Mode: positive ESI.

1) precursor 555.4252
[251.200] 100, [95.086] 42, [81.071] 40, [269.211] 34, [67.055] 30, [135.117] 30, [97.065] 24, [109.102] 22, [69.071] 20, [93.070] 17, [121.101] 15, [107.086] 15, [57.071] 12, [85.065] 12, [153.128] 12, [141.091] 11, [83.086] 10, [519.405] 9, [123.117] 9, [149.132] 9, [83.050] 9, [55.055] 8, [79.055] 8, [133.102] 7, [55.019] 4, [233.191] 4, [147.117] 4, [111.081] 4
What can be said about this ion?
Candidate ion formulas, none certain: C32H59O7+ (82% of fragment height). If right, neutral C32H58O7, [M+H]+. If C32H59O7+: main product ions: 519.405 C32H55O5+, 269.211 C16H29O3+, 251.200 C16H27O2+, 233.191 C16H25O+, 153.128 C10H17O+, 149.132 C11H17+, 141.091 C8H13O2+, 135.117 C10H15+, 133.102 C10H13+, 123.117 C9H15+, 121.101 C9H13+, 109.102 C8H13+, 107.086 C8H11+, 97.065 C6H9O+, 95.086 C7H11+, 93.070 C7H9+, 85.065 C5H9O+, 83.086 C6H11+, 83.050 C5H7O+, 81.071 C6H9+, 79.055 C6H7+, 69.071 C5H9+, 67.055 C5H7+, 57.071 C4H9+, 55.055 C4H7+, 55.019 C3H3O+. CE 27.5.

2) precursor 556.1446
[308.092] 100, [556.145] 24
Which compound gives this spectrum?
Ion formula probably C27H26NO12+. Confidence 0.57. CE 27.5.
Peak assignments: 308.092 C18H14NO4+; 556.145 C27H26NO12+ (precursor)

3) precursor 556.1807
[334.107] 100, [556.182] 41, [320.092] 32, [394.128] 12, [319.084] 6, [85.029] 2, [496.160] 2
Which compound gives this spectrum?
Precursor loses C6H10O5 to 394.128. Candidate ion formulas, none certain: C28H30NO11+ (100% of fragment height). If C28H30NO11+: fragment formulas: 394.128 C22H20NO6+, 334.107 C20H16NO4+, 320.092 C19H14NO4+. CE 27.5.

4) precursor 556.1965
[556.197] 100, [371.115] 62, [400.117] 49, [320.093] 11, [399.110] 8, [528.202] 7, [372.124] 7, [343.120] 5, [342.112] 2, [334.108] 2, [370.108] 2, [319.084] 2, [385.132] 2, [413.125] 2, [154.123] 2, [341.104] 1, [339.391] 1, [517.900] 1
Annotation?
Precursor loses CO to 528.202. Candidate ion formulas, none certain: C32H30NO8+ (92% of fragment height). If right, neutral C32H29NO8, [M+H]+. If C32H30NO8+: fragment formulas: 528.202 C31H30NO7+, 400.117 C24H18NO5+, 372.124 C23H18NO4+, 342.112 C22H16NO3+, 320.093 C19H14NO4+. CE 27.5.

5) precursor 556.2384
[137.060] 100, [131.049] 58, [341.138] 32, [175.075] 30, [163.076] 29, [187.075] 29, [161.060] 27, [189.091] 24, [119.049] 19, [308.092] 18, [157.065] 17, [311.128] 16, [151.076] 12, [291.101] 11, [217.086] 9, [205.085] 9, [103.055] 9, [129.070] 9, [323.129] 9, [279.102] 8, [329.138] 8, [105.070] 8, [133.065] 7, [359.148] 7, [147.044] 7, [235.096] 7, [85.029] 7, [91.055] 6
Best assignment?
[M+NH4]+ of C26H34O12; a weak lead is COc1cc(C(OC2OC(CO)C(O)C(O)C2O)C(CO)Oc2ccc(C=CCO)cc2OC)ccc1O or something close to it. Confidence 0.53. CE 27.5.
Peak assignments: 85.029 C4H5O2+; 91.055 C7H7+; 103.055 C8H7+; 105.070 C8H9+; 119.049 C8H7O+; 129.070 C10H9+; 131.049 C9H7O+; 133.065 C9H9O+; 137.060 C8H9O2+; 147.044 C9H7O2+; 151.076 C9H11O2+; 157.065 C11H9O+; 161.060 C10H9O2+; 163.076 C10H11O2+; 175.075 C11H11O2+; 187.075 C12H11O2+; 189.091 C12H13O2+; 205.085 C12H13O3+; 217.086 C13H13O3+; 235.096 C13H15O4+; 279.102 C18H15O3+; 291.101 C19H15O3+; 329.138 C19H21O5+; 359.148 C20H23O6+
Chance of each structure for C26H34O12 [M+NH4]+: Citrusin A, COc1cc(C=CCO)ccc1OC(CO)C(O)c1ccc(OC2OC(CO)C(O)C(O)C2O)c(OC)c1, p=0.30; COc1ccc(C(OC2OC(CO)C(O)C(O)C2O)C(CO)Oc2ccc(C=CCO)cc2OC)cc1O, p=0.13; COc1cc(C(OC2OC(CO)C(O)C(O)C2O)C(CO)Oc2ccc(C=CCO)cc2OC)ccc1O, p=0.11; COc1cc(C(O)C(CO)Oc2ccc(C=CCOC3OC(CO)C(O)C(O)C3O)cc2OC)ccc1O, p=0.07; COc1cc(C(O)C(COC2OC(CO)C(O)C(O)C2O)Oc2ccc(C=CCO)cc2OC)ccc1O, p=0.07; something else, p=0.32

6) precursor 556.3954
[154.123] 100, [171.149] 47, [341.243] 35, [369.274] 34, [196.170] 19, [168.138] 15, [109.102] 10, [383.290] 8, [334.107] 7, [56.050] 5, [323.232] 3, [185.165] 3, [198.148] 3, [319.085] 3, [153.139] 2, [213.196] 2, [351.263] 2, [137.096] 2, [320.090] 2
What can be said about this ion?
C29H54N3O7+; most likely C29H53N3O7 as [M+H]+. No structure assigned. Confidence 0.80. CE 27.5.
Peak assignments: 56.050 C3H6N+; 109.102 C8H13+; 154.123 C9H16NO+; 168.138 C10H18NO+; 171.149 C9H19N2O+; 196.170 C12H22NO+; 341.243 C18H33N2O4+; 369.274 C20H37N2O4+; 383.290 C21H39N2O4+

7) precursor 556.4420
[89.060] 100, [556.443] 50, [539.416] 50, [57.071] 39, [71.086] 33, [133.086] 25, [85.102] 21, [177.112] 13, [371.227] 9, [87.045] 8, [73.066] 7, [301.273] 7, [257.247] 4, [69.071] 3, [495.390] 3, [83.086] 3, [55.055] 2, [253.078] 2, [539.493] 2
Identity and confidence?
[M+NH4]+ of C28H58O9; probably Octaethylene glycol monododecyl ether, CCCCCCCCCCCCOCCOCCOCCOCCOCCOCCOCCOCCO or a near isomer. Likely class: Organooxygen compounds. Confidence 0.72. CE 27.5.
Peak assignments: 57.071 C4H9+; 71.086 C5H11+; 73.066 C4H9O+; 85.102 C6H13+; 87.045 C4H7O2+; 89.060 C4H9O2+; 133.086 C6H13O3+; 177.112 C8H17O4+; 301.273 C18H37O3+; 371.227 C16H35O9+; 539.416 C28H59O9+ (loss of NH3); 556.443 C28H62NO9+ (precursor)
Chance of each structure for C28H58O9 [M+NH4]+: Octaethylene glycol monododecyl ether, CCCCCCCCCCCCOCCOCCOCCOCCOCCOCCOCCOCCO, p=0.72; something else, p=0.28

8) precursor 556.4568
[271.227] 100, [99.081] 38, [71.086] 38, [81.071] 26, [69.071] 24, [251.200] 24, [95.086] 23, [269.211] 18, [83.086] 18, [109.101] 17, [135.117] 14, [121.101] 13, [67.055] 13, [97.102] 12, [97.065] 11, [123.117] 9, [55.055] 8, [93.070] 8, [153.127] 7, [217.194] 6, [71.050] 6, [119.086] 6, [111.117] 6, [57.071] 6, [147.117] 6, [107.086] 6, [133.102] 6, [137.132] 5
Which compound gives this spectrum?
Ion formula probably C32H62NO6+. Confidence 0.70. CE 27.5.
Peak assignments: 55.055 C4H7+; 57.071 C4H9+; 67.055 C5H7+; 69.071 C5H9+; 71.050 C4H7O+; 71.086 C5H11+; 81.071 C6H9+; 83.086 C6H11+; 93.070 C7H9+; 95.086 C7H11+; 97.065 C6H9O+; 97.102 C7H13+; 99.081 C6H11O+; 107.086 C8H11+; 109.101 C8H13+; 111.117 C8H15+; 119.086 C9H11+; 121.101 C9H13+; 123.117 C9H15+; 133.102 C10H13+; 135.117 C10H15+; 137.132 C10H17+; 147.117 C11H15+; 153.127 C10H17O+; 251.200 C16H27O2+; 269.211 C16H29O3+; 271.227 C16H31O3+

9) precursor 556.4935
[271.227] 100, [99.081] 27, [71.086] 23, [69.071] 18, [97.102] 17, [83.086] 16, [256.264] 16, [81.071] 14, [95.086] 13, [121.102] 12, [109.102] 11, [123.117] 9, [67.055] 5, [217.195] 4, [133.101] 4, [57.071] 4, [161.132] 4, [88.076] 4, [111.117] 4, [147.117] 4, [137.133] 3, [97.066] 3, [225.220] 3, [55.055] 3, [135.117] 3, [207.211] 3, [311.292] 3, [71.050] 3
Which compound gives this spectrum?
C33H66NO5+; most likely C33H62O5 as [M+NH4]+. No structure assigned. Confidence 0.70. CE 27.5.
Peak assignments: 67.055 C5H7+; 69.071 C5H9+; 71.086 C5H11+; 81.071 C6H9+; 83.086 C6H11+; 95.086 C7H11+; 97.102 C7H13+; 99.081 C6H11O+; 109.102 C8H13+; 121.102 C9H13+; 123.117 C9H15+; 133.101 C10H13+; 217.195 C16H25+; 256.264 C16H34NO+; 271.227 C16H31O3+

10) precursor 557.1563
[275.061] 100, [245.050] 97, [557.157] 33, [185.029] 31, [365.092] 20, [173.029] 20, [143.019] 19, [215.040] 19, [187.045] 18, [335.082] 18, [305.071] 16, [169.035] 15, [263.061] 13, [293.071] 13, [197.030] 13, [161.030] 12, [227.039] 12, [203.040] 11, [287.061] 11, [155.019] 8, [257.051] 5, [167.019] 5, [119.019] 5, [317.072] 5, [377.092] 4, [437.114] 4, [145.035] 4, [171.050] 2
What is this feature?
Candidate ion formulas, none certain: C18H29N4O16+ (96% of fragment height). CE 27.5.

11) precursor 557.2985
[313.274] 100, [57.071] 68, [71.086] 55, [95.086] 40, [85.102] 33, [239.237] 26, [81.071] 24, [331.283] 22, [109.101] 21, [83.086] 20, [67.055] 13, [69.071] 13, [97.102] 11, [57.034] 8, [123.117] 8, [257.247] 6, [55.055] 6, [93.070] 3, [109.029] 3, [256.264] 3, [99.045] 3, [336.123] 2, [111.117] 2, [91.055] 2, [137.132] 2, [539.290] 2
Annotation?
Likely the lipid SQMG 16:0 (C25H48O11S, [M+H]+). Confidence 0.73. CE 27.5.
Peak assignments: 55.055 C4H7+; 57.034 C3H5O+; 57.071 C4H9+; 67.055 C5H7+; 69.071 C5H9+; 71.086 C5H11+; 81.071 C6H9+; 83.086 C6H11+; 85.102 C6H13+; 95.086 C7H11+; 97.102 C7H13+; 109.101 C8H13+; 123.117 C9H15+; 239.237 C16H31O+; 257.247 C16H33O2+; 313.274 C19H37O3+

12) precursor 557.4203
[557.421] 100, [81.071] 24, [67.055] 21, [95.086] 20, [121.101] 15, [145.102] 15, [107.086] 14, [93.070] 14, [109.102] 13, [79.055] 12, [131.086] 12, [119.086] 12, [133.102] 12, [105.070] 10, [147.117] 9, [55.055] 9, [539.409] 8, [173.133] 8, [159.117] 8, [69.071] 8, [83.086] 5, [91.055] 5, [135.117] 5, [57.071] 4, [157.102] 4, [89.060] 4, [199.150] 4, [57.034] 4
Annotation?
Ion formula probably C35H57O5+. CE 27.5.
Peak assignments: 55.055 C4H7+; 57.034 C3H5O+; 57.071 C4H9+; 67.055 C5H7+; 69.071 C5H9+; 79.055 C6H7+; 81.071 C6H9+; 83.086 C6H11+; 91.055 C7H7+; 93.070 C7H9+; 95.086 C7H11+; 105.070 C8H9+; 107.086 C8H11+; 109.102 C8H13+; 119.086 C9H11+; 121.101 C9H13+; 131.086 C10H11+; 133.102 C10H13+; 135.117 C10H15+; 145.102 C11H13+; 147.117 C11H15+; 157.102 C12H13+; 159.117 C12H15+; 173.133 C13H17+; 539.409 C35H55O4+ (loss of H2O); 557.421 C35H57O5+ (precursor)

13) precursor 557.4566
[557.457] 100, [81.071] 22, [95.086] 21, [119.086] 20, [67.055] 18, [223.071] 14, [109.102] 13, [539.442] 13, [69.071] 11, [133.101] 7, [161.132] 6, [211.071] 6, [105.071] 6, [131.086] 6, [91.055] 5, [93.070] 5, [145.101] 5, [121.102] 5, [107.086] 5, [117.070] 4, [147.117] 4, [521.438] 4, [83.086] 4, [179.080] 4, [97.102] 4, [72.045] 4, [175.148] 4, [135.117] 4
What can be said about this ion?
Ion formula probably C36H61O4+. Confidence 0.70. CE 27.5.
Peak assignments: 67.055 C5H7+; 69.071 C5H9+; 81.071 C6H9+; 83.086 C6H11+; 91.055 C7H7+; 93.070 C7H9+; 95.086 C7H11+; 97.102 C7H13+; 105.071 C8H9+; 107.086 C8H11+; 109.102 C8H13+; 117.070 C9H9+; 119.086 C9H11+; 121.102 C9H13+; 131.086 C10H11+; 133.101 C10H13+; 135.117 C10H15+; 145.101 C11H13+; 147.117 C11H15+; 161.132 C12H17+; 175.148 C13H19+; 521.438 C36H57O2+ (loss of 2 H2O); 557.457 C36H61O4+ (precursor)

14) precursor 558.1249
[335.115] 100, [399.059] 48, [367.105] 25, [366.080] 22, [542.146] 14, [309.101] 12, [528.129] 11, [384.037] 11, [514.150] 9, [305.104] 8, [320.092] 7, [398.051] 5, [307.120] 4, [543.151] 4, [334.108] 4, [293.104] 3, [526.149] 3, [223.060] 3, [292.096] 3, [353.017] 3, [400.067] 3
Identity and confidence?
Candidate ion formulas, none certain: C26H24NO13+ (79% of fragment height); C18H30N3O13P2+ (84% of fragment height). CE 27.5.

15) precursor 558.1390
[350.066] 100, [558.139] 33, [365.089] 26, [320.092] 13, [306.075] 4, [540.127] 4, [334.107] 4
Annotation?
Ion formula probably C30H24NO10+. Confidence 0.81. CE 27.5.
Peak assignments: 320.092 C19H14NO4+; 350.066 C19H12NO6+; 365.089 C20H15NO6+•; 558.139 C30H24NO10+ (precursor)

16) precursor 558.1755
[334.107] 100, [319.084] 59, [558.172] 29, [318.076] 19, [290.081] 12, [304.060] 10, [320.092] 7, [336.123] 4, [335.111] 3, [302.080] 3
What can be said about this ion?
Candidate ion formulas, none certain: C31H28NO9+ (90% of fragment height). If right, neutral C31H27NO9, [M+H]+. If C31H28NO9+: fragment formulas: 336.123 C20H18NO4+, 334.107 C20H16NO4+, 320.092 C19H14NO4+, 318.076 C19H12NO4+, 304.060 C18H10NO4+, 290.081 C18H12NO3+. CE 27.5.

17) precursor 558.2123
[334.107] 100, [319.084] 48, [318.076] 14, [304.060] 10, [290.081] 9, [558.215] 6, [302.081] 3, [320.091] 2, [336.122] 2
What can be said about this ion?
Candidate ion formulas, none certain: C32H32NO8+ (100% of fragment height). If right, neutral C32H31NO8, [M+H]+. If C32H32NO8+: peaks explained: 334.107 C20H16NO4+, 318.076 C19H12NO4+, 304.060 C18H10NO4+, 290.081 C18H12NO3+. CE 27.5.

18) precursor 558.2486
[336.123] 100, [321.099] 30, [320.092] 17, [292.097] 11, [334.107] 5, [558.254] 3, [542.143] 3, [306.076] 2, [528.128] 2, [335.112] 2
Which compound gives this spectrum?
Candidate ion formulas, none certain: C33H36NO7+ (85% of fragment height). If right, neutral C33H35NO7, [M+H]+. If C33H36NO7+: peaks explained: 336.123 C20H18NO4+, 334.107 C20H16NO4+, 320.092 C19H14NO4+, 292.097 C18H14NO3+. CE 27.5.

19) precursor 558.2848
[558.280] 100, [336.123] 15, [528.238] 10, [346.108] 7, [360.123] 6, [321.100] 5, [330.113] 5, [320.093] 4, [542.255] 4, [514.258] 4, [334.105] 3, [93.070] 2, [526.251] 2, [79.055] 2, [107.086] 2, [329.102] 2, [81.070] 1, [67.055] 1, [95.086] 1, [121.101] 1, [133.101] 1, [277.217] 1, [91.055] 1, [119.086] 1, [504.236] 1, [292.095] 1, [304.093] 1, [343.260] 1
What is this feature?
Candidate ion formulas, none certain: C34H40NO6+ (91% of fragment height). If C34H40NO6+: fragment formulas: 542.255 C33H36NO6+, 528.238 C32H34NO6+, 514.258 C32H36NO5+, 360.123 C22H18NO4+, 346.108 C21H16NO4+, 336.123 C20H18NO4+, 330.113 C21H16NO3+, 329.102 C18H17O6+, 320.093 C19H14NO4+, 277.217 C18H29O2+, 133.101 C10H13+, 121.101 C9H13+, 119.086 C9H11+, 107.086 C8H11+, 95.086 C7H11+, 93.070 C7H9+, 91.055 C7H7+, 81.070 C6H9+, 79.055 C6H7+, 67.055 C5H7+. CE 27.5.

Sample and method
Organism listed for the study: Coptis chinensis
Acquired on: Q Exactive
Dataset: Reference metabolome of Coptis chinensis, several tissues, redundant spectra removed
